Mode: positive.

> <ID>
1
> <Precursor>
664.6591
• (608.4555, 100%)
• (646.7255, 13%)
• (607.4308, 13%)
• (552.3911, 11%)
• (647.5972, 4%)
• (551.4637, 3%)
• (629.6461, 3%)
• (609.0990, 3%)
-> Ion formula probably C43H86NO3+. This scan alone may not settle the call. Some main peaks are unassigned, so the spectrum may be mixed. It comes off at 25.6 min.

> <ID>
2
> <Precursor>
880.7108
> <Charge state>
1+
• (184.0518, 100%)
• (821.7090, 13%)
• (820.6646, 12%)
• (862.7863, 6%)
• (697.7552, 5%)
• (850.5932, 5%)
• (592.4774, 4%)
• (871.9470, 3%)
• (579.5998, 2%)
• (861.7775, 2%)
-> Ion formula probably C52H99NO7P+. This scan alone may not settle the call. It comes off at 24.3 min.
Peak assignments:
  697.7552 C50H97+

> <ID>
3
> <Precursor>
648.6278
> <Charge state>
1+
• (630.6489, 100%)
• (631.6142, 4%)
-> Composition C42H82NO3+; not identified further. This scan alone may not settle the call. Some main peaks are unassigned, so the spectrum may be mixed. It comes off at 24.5 min.

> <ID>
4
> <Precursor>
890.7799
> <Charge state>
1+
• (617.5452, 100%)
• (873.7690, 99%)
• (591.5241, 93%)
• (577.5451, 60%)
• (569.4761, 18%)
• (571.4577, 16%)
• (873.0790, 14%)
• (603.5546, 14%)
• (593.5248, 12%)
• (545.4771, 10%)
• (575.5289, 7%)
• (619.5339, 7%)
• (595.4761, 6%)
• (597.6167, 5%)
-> Ion formula probably C55H104NO7+. This scan alone may not settle the call. It comes off at 25.9 min.

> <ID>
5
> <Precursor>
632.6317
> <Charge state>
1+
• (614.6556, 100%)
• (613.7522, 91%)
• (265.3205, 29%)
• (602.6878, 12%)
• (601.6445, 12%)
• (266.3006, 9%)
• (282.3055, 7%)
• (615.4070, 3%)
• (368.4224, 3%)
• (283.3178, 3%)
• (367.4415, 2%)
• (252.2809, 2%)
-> Reads as inorganic or metal-containing ion. This scan alone may not settle the call. It comes off at 24.5 min.

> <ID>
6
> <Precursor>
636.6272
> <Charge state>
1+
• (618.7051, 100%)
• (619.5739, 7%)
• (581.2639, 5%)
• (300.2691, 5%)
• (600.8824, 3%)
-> Ion formula probably C41H82NO3+. This scan alone may not settle the call. Some main peaks are unassigned, so the spectrum may be mixed. It comes off at 24.9 min.

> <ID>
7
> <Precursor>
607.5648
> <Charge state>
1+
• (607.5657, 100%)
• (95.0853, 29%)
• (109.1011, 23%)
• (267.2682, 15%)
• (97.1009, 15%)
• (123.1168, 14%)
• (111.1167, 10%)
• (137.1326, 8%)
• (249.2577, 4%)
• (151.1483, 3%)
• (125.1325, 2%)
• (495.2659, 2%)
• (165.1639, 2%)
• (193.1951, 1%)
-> Composition C39H75O4+; not identified further. Likely class: Glycerolipids. It comes off at 25.1 min.
Peak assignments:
  95.0853 C7H11+
  97.1009 C7H13+
  109.1011 C8H13+
  111.1167 C8H15+
  123.1168 C9H15+
  125.1325 C9H17+
  137.1326 C10H17+
  151.1483 C11H19+
  165.1639 C12H21+
  193.1951 C14H25+
  249.2577 C18H33+
  267.2682 C18H35O+
  607.5657 precursor

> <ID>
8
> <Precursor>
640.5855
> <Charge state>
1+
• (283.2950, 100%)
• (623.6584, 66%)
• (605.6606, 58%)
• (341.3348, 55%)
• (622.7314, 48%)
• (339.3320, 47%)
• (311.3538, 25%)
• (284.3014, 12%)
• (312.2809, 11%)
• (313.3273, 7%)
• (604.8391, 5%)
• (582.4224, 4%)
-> Composition C39H78NO5+; not identified further. This scan alone may not settle the call. Some main peaks are unassigned, so the spectrum may be mixed. It comes off at 24.3 min.

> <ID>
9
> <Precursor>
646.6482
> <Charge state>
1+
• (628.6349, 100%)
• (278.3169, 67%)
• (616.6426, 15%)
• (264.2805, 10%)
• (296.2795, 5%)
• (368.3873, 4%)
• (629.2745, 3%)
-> Composition C43H84NO2+; not identified further. This scan alone may not settle the call. It comes off at 25.6 min.

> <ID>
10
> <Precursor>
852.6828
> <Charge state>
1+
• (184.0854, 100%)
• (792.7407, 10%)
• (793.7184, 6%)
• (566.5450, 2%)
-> Ion formula probably C50H95NO7P+. Likely class: Glycerophospholipids. This scan alone may not settle the call. It comes off at 24.0 min.

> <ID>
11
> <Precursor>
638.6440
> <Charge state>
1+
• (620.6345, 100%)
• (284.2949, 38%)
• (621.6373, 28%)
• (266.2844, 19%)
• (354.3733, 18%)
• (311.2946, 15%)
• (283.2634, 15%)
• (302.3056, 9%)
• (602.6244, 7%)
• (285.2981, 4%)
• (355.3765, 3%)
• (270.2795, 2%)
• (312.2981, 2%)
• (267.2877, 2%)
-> Likely the lipid Cer 41:0;O2 (C41H83NO3, [M+H]+). It comes off at 25.2 min.
Peak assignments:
  266.2844 C18H36N+
  283.2634 C18H35O2+
  284.2949 C18H38NO+
  302.3056 C18H40NO2+
  311.2946 C20H39O2+
  354.3733 C23H48NO+
  602.6244 C41H80NO+ (loss of 2 H2O)
  620.6345 C41H82NO2+ (loss of H2O)

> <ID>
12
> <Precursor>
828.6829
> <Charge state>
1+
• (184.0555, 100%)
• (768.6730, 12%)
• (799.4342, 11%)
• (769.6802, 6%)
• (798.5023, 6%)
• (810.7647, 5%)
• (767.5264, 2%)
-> Composition C48H95NO7P+; not identified further. This scan alone may not settle the call. Some main peaks are unassigned, so the spectrum may be mixed. It comes off at 24.2 min.

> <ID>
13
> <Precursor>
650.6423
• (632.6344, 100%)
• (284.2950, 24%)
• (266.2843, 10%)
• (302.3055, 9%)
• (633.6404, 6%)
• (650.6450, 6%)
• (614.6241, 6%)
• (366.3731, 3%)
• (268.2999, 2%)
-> Tentatively the lipid Cer 42:1;O2 (C42H83NO3, [M+H]+). It comes off at 24.7 min.
Peak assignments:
  266.2843 C18H36N+
  284.2950 C18H38NO+
  302.3055 C18H40NO2+
  614.6241 C42H80NO+ (loss of 2 H2O)
  632.6344 C42H82NO2+ (loss of H2O)
  650.6450 precursor

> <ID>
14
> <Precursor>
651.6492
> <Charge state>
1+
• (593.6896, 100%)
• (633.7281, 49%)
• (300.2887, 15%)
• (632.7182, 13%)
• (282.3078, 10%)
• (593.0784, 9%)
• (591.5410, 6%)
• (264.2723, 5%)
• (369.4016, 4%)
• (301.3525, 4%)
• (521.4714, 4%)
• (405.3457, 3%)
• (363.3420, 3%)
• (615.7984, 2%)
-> Reads as inorganic or metal-containing ion. This scan alone may not settle the call. It comes off at 24.0 min.

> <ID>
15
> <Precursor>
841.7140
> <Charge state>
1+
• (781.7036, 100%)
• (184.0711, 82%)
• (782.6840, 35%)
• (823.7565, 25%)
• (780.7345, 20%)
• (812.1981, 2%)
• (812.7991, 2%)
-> Ion formula probably C49H98N2O6P+. It comes off at 24.3 min.

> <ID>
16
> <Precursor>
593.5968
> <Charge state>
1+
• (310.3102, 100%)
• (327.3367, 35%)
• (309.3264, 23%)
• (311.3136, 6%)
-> Likely CCCCCCCCCCCCCCCCCC(=O)NCCNC(=O)CCCCCCCCCCCCCCCCC or a close isomer (C38H76N2O2, [M+H]+). Likely class: Fatty Acyls. It comes off at 23.9 min.
Peak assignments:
  309.3264 C20H41N2+
  310.3102 C20H40NO+
  327.3367 C20H43N2O+
Chance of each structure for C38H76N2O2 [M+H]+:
  CCCCCCCCCCCCCCCCCC(=O)NCCNC(=O)CCCCCCCCCCCCCCCCC (75%)
  none of these (25%)

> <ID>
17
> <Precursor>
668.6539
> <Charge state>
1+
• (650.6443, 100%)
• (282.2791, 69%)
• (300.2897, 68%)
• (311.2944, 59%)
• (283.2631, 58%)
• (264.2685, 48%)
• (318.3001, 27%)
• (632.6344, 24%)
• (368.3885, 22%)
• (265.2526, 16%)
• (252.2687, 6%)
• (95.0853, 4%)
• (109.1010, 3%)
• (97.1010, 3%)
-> Likely the lipid Cer 42:0;O3 (C42H85NO4, [M+H]+). It comes off at 24.9 min.
Peak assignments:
  95.0853 C7H11+
  252.2687 C17H34N+
  264.2685 C18H34N+
  265.2526 C18H33O+
  282.2791 C18H36NO+
  283.2631 C18H35O2+
  300.2897 C18H38NO2+
  311.2944 C20H39O2+
  318.3001 C18H40NO3+
  368.3885 C24H50NO+
  632.6344 C42H82NO2+ (loss of 2 H2O)
  650.6443 C42H84NO3+ (loss of H2O)

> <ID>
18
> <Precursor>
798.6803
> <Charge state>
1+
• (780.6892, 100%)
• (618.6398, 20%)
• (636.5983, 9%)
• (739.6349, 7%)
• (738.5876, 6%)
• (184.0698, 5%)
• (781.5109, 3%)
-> Ion formula probably C47H92NO8+. It comes off at 24.1 min.

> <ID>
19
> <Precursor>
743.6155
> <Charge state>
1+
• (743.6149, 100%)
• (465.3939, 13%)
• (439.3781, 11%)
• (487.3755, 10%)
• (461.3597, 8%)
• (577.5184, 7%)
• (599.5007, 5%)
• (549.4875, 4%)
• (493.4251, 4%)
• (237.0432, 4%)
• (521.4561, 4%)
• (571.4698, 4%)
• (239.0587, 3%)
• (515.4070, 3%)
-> Ion formula probably C45H84NaO6+. It comes off at 26.1 min.
Peak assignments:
  439.3781 C27H51O4+
  461.3597 C27H50NaO4+
  465.3939 C29H53O4+
  487.3755 C29H52NaO4+
  493.4251 C31H57O4+
  515.4070 C31H56NaO4+
  521.4561 C33H61O4+
  549.4875 C35H65O4+
  571.4698 C35H64NaO4+
  599.5007 C37H68NaO4+
  743.6149 precursor

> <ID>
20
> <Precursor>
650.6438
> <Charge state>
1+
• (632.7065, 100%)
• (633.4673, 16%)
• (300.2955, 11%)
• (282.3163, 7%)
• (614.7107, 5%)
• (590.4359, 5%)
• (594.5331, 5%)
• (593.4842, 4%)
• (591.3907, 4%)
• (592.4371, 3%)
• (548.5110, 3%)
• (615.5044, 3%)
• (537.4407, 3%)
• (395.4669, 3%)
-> Composition C42H84NO3+; not identified further. This scan alone may not settle the call. It comes off at 25.5 min.

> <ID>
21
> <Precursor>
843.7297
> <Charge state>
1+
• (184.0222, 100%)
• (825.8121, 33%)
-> Composition C49H100N2O6P+; not identified further. This scan alone may not settle the call. Some main peaks are unassigned, so the spectrum may be mixed. It comes off at 25.1 min.

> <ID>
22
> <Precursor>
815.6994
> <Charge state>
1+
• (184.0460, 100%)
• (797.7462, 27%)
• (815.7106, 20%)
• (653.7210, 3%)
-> Ion formula probably C47H96N2O6P+. This scan alone may not settle the call. It comes off at 24.7 min.

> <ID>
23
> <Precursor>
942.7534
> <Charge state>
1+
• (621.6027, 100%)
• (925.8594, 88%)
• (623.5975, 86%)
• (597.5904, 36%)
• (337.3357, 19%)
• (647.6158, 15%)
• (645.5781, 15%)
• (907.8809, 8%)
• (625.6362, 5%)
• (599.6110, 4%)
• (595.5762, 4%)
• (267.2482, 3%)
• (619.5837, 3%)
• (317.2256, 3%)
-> Ion formula probably C61H100NO6+. It comes off at 26.2 min.
Peak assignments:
  599.6110 C42H79O+
  623.5975 C40H79O4+

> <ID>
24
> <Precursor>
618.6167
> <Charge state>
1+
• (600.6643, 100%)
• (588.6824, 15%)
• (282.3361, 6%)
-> Reads as inorganic or metal-containing ion. It comes off at 24.9 min.

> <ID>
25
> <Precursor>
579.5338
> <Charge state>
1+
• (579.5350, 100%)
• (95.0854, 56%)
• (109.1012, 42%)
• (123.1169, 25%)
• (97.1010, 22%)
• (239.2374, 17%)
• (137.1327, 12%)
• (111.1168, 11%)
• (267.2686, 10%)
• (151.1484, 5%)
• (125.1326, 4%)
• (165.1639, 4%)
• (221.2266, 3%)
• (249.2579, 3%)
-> Ion formula probably C37H71O4+. It comes off at 24.2 min.
Peak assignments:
  95.0854 C7H11+
  97.1010 C7H13+
  109.1012 C8H13+
  111.1168 C8H15+
  123.1169 C9H15+
  125.1326 C9H17+
  137.1327 C10H17+
  151.1484 C11H19+
  165.1639 C12H21+
  221.2266 C16H29+
  239.2374 C16H31O+
  249.2579 C18H33+
  267.2686 C18H35O+
  579.5350 precursor

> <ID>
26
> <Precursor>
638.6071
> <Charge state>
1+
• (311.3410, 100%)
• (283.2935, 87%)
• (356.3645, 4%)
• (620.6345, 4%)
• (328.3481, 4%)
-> Ion formula probably C40H80NO4+. This scan alone may not settle the call. Some main peaks are unassigned, so the spectrum may be mixed. It comes off at 23.9 min.

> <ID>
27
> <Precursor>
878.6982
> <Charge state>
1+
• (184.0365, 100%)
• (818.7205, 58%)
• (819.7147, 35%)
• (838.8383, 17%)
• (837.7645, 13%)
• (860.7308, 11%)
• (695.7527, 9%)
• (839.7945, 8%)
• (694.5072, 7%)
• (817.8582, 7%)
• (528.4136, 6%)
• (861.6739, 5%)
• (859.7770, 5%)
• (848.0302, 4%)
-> Ion formula probably C52H97NO7P+. This scan alone may not settle the call. It comes off at 24.2 min.

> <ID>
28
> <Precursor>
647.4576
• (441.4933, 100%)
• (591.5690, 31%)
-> Composition C42H64O3P+; not identified further. This scan alone may not settle the call. It comes off at 24.7 min.

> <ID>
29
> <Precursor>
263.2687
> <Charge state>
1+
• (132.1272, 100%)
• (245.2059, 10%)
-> Ion formula probably C14H35N2O2+. This scan alone may not settle the call. It comes off at 25.3 min.

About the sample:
Instrument: LTQ Velos ETD
Sample: run type: pooled QC; method: LC-MS/MS lipidomics positive mode
Data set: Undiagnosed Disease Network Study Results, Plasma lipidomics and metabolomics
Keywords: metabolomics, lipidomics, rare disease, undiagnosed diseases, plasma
